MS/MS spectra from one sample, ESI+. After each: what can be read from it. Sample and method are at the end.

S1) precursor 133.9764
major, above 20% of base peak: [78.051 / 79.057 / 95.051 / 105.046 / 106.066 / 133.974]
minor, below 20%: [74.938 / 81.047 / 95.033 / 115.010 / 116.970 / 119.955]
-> No confident formula. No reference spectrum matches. tR 2.5 min.

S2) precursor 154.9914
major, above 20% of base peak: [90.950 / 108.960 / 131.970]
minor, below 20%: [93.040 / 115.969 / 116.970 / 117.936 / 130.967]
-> Likely inorganic or metal-containing ion. A better scan would help confirm this. tR 2.7 min.

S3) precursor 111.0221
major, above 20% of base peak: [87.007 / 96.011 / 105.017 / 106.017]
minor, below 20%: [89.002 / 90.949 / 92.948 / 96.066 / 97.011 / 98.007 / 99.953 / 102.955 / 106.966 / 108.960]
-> No confident formula. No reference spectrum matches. tR 3.0 min.

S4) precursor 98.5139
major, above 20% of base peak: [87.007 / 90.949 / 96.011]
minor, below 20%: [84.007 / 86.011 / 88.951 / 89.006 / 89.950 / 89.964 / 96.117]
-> No confident formula. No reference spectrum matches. tR 3.3 min.

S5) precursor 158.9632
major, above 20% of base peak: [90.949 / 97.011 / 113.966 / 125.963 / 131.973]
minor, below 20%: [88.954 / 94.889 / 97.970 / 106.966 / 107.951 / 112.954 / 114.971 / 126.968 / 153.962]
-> Likely inorganic or metal-containing ion. A better scan would help confirm this. tR 3.4 min.

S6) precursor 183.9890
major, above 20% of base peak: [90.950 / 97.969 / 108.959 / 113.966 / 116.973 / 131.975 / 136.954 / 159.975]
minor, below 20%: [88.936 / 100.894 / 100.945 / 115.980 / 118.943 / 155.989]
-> Likely inorganic or metal-containing ion. tR 3.7 min.

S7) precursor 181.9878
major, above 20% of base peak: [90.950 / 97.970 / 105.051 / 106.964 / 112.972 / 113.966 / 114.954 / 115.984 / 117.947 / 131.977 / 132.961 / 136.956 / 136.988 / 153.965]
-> Likely inorganic or metal-containing ion. A better scan would help confirm this. tR 4.1 min.

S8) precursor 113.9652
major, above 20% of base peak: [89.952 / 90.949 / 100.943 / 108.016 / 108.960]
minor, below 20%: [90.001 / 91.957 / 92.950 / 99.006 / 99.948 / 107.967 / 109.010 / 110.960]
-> Likely iron adduct ion: FeC2H4NO+. tR 4.5 min.

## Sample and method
Instrument: maXis
Run type: blank
Title: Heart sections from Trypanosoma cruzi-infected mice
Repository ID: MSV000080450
